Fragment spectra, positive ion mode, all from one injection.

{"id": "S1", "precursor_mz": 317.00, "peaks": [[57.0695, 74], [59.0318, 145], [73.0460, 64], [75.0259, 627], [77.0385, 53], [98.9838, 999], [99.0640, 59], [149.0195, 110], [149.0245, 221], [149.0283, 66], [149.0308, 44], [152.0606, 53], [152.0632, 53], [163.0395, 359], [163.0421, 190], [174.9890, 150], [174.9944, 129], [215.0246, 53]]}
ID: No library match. No formula scored well. Small ions: 77.0385 C6H5+, 57.0695 C4H9+. Retention time: 17.6 min.

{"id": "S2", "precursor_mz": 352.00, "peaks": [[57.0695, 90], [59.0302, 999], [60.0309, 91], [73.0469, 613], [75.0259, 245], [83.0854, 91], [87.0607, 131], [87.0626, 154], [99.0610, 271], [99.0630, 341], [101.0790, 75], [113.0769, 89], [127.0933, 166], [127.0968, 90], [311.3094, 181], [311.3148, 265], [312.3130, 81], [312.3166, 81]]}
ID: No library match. No formula scored well. Small ions: 83.0854 C6H11+, 57.0695 C4H9+. Retention time: 17.6 min.

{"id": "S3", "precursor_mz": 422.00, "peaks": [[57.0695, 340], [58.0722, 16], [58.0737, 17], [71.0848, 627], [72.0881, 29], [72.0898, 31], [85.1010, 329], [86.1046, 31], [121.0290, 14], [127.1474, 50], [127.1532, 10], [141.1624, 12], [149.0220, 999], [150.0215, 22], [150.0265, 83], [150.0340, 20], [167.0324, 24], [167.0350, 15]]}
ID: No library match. No formula scored well. Small ions: 85.1010 C6H13+, 57.0695 C4H9+. Retention time: 17.6 min.

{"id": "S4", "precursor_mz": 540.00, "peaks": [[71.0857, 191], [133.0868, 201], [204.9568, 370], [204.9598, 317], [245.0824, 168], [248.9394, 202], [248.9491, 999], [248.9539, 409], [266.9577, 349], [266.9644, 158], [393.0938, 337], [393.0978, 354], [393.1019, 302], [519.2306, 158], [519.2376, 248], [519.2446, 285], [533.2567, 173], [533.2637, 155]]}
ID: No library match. No formula scored well. Small ions: 71.0857 C5H11+. Retention time: 17.6 min.

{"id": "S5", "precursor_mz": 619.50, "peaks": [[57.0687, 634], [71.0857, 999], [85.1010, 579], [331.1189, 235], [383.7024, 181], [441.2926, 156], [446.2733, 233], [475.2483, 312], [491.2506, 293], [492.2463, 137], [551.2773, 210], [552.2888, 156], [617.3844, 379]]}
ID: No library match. No formula scored well. Small ions: 85.1010 C6H13+, 71.0857 C5H11+. Retention time: 17.6 min.

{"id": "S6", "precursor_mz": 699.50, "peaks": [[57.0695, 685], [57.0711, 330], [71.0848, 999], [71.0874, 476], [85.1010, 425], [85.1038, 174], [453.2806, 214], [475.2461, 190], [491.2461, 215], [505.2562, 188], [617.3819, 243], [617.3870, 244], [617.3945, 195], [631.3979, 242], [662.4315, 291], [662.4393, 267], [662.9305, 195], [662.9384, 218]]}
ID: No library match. No formula scored well. Small ions: 85.1010 C6H13+, 57.0695 C4H9+. Retention time: 17.6 min.

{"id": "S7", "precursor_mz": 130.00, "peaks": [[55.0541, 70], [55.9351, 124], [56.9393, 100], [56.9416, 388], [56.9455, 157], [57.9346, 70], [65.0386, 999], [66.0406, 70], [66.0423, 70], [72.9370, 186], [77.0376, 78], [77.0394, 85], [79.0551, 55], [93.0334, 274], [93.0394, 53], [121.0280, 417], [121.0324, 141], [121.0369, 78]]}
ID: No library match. No formula scored well. Retention time: 17.6 min.

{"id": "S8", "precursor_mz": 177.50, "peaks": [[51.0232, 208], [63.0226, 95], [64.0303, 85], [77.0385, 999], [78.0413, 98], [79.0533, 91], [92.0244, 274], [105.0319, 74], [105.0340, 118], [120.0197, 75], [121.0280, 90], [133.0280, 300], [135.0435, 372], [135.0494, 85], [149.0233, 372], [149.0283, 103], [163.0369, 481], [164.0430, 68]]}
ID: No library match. No formula scored well. Retention time: 17.6 min.

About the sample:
Run type: blank
Method: in-house method, reversed-phase LC-HRMS
Accession: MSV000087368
